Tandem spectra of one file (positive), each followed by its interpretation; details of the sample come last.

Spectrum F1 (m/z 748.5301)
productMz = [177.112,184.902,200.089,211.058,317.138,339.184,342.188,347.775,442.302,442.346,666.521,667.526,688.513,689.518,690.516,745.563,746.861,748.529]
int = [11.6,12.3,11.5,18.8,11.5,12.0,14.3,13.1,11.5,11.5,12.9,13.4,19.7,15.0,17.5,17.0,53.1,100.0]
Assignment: Losses from the precursor: C2H4O2 to 688.513. It comes off at 11.2 min.

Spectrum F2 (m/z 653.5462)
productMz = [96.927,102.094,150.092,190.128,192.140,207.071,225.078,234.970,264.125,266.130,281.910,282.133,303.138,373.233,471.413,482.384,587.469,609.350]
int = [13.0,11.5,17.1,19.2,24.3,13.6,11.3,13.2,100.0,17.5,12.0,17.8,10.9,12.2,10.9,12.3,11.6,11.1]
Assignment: Fragments with one fitting formula: 150.092 C9H12NO+. It comes off at 11.8 min.

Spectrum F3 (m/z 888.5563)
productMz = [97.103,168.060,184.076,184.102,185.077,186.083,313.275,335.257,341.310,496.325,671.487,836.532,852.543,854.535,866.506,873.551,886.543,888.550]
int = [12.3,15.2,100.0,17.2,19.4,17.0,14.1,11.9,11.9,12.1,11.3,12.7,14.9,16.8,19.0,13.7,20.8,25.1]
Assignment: Ion formula probably C46H83NO13P+. It comes off at 8.4 min.

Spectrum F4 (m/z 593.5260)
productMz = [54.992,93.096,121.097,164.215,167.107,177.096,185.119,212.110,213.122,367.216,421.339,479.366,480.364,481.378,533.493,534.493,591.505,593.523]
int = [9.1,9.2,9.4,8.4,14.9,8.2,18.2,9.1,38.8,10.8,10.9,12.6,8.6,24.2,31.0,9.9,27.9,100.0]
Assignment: Fragments with one fitting formula: 167.107 C10H15O2+, 121.097 C4H13N2O2+. It comes off at 10.3 min.

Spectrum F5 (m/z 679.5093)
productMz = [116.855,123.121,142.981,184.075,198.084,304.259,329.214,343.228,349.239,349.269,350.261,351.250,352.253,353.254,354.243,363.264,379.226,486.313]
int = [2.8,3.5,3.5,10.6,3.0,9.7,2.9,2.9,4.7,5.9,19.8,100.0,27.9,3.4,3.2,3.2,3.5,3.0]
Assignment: Candidate ion formulas, none certain: C35H71N2O10+, score 0.11. It comes off at 7.9 min.

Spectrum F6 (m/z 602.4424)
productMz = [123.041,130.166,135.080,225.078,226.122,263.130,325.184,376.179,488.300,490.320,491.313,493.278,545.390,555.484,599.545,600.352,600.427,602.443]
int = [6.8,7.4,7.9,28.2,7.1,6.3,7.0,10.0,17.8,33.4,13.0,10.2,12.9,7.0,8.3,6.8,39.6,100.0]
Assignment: Ion formula probably C34H61NNaO6+. A better scan would help confirm this. It comes off at 10.5 min.

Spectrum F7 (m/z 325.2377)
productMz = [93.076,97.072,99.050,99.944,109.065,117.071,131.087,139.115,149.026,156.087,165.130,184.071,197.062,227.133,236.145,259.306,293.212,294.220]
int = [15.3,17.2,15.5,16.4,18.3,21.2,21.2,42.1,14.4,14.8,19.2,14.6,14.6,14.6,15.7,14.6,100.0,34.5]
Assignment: Ion formula probably C19H33O4+. Some main peaks are unassigned, so the spectrum may be mixed. It comes off at 7.5 min.

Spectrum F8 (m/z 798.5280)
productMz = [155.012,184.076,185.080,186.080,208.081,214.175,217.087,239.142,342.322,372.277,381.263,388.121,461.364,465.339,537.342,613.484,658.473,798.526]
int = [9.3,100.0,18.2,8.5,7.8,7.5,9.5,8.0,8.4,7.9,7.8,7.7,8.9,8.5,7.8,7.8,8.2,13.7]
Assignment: Ion formula probably C43H77NO10P+. Class: Glycerophospholipids. It comes off at 8.8 min.

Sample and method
Sample origin: Mus musculus
Mass spectrometer: maXis
Genotype: germ free
Sex: female
Health: healthy
Extract: ethanol-water (9:1)
Method: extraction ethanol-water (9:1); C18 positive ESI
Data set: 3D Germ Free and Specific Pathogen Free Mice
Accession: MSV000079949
